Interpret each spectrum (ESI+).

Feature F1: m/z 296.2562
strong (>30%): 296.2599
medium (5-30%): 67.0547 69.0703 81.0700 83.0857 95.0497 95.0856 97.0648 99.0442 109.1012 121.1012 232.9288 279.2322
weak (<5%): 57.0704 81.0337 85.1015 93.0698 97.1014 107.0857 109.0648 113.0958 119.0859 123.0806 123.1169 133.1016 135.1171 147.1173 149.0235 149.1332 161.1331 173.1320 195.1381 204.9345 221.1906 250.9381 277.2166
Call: Unknown. RT = 135 s

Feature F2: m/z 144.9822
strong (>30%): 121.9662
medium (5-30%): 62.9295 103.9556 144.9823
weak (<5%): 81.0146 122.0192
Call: Reads as inorganic or metal-containing ion. RT = 137 s

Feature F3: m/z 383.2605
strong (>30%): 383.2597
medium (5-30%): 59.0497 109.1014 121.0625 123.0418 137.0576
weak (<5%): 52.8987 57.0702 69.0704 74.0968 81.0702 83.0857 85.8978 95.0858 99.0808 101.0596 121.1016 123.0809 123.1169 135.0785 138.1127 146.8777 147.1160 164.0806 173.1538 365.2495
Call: Best ion formula, uncertain: C25H35O3+. RT = 142 s

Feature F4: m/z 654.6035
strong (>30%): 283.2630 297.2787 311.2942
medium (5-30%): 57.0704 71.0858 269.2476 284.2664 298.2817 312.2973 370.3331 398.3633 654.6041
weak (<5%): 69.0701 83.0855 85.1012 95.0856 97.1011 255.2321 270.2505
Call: Best ion formula, uncertain: C40H80NO5+. RT = 144 s.
Peak assignments: 654.6041 precursor; 398.3633 C24H48NO3+; 370.3331 C22H44NO3+; 311.2942 C20H39O2+; 297.2787 C19H37O2+; 283.2630 C18H35O2+; 269.2476 C17H33O2+; 71.0858 C5H11+; 57.0704 C4H9+

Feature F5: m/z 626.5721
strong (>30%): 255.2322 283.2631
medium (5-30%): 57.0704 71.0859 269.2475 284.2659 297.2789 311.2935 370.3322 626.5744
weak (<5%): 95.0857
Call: Candidate ion formulas, none certain: C38H76NO5+ (score 0.88, explains 82%). The first would be C38H72O5 as [M+NH4]+. Assuming C38H76NO5+: fragment formulas: 370.3322 C22H44NO3+, 311.2935 C20H39O2+, 297.2789 C19H37O2+, 283.2631 C18H35O2+, 269.2475 C17H33O2+, 255.2322 C16H31O2+, 71.0859 C5H11+, 57.0704 C4H9+. RT = 146 s

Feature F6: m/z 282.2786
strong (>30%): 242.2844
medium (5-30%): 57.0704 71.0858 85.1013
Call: Best ion formula, uncertain: C18H36NO+. Another ion of the same compound would help confirm this. RT = 153 s.
Peak assignments: 85.1013 C6H13+ (C12H23NO lost); 71.0858 C5H11+; 57.0704 C4H9+

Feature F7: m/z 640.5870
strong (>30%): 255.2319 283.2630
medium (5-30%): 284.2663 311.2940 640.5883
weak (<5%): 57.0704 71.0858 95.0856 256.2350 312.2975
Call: Best ion formula, uncertain: C39H78NO5+. RT = 155 s.
Peak assignments: 640.5883 precursor; 311.2940 C20H39O2+; 283.2630 C18H35O2+; 255.2319 C16H31O2+; 57.0704 C4H9+

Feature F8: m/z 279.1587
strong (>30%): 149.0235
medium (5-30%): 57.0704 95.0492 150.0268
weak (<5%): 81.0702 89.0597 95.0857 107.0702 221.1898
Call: Ion C16H23O4+, likely [M+H]+ of C16H22O4; structure open. RT = 157 s.
Ranked candidates for C16H22O4 [M+H]+: 0.30 Dibutyl phthalate, CCCCOC(=O)c1ccccc1C(=O)OCCCC; 0.08 Diisobutyl phthalate, CC(C)COC(=O)c1ccccc1C(=O)OCC(C)C; 0.62 other
Peak assignments: 149.0235 C8H5O3+ (C8H18O lost); 95.0492 C6H7O+ (C10H16O3 lost); 57.0704 C4H9+
